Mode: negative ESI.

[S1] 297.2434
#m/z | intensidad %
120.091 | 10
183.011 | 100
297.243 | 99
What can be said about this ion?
Best ion formula, uncertain: C18H33O3-. This ion alone may not settle the call. The spectrum may be mixed. RT = 8.7 min Collision energy 40.

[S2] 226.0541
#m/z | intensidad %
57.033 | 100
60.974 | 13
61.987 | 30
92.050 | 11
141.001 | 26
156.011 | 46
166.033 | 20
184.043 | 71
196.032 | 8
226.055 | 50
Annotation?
Best ion formula, uncertain: C10H12NO3S-. The call may need more than this one scan. RT = 8.8 min Collision energy 40.

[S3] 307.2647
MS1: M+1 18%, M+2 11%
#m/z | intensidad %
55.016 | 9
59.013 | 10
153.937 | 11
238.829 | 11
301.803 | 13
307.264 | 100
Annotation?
Best ion formula, uncertain: C20H35O2-. May be an in-source fragment. RT = 9.0 min Collision energy 40.

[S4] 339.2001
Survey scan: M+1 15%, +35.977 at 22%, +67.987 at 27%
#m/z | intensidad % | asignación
183.012 | 37 | C8H7O3S-
184.020 | 4 | C8H8O3S-•
190.136 | 4 | 
301.789 | 5 | 
339.200 | 100 | precursor
Identity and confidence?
Ion C19H31O3S-, likely [M-H]- of C19H32O3S; structure open. This scan alone may not settle the call. Confidence 0.87. RT = 9.3 min Collision energy 40.

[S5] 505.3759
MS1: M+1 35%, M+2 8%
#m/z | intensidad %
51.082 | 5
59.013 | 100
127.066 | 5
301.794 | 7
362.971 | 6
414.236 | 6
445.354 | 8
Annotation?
Candidate ion formulas, none certain: C28H49N4O4- 0.26. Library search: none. RT = 9.5 min Collision energy 40.

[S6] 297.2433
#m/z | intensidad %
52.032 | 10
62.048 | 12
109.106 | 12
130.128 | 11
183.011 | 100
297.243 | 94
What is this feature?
Best ion formula, uncertain: C18H33O3-. RT = 9.5 min Collision energy 40.

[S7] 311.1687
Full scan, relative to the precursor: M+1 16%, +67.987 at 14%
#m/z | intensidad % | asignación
62.066 | 2 | 
80.116 | 2 | 
108.859 | 1 | 
183.011 | 46 | C8H7O3S-
184.019 | 3 | 
197.028 | 2 | C9H9O3S-
216.008 | 2 | 
301.788 | 9 | 
311.169 | 100 | precursor
Identity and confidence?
[M-H]- of C17H28O3S; a weak lead is C11-LAS, CCCCCCC(CCCC)c1ccc(S(=O)(=O)O)cc1 or something close to it. This scan alone may not settle the call. Confidence 0.67. RT = 9.8 min Collision energy 40.
Possible structures for C17H28O3S [M-H]- (probability): 4-undecan-3-ylbenzenesulfonic acid, CCCCCCCCC(CC)c1ccc(S(=O)(=O)O)cc1 11%; C11-LAS, CCCCCCC(CCCC)c1ccc(S(=O)(=O)O)cc1 7%; something else 82%

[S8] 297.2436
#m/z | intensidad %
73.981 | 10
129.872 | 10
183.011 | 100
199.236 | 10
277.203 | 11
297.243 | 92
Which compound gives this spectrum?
Best ion formula, uncertain: C18H33O3-. The spectrum may be mixed. RT = 10.1 min Collision energy 40.

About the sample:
Instrument: Thermo Q Exactive HF hybrid Orbitrap
Run type: blank
Data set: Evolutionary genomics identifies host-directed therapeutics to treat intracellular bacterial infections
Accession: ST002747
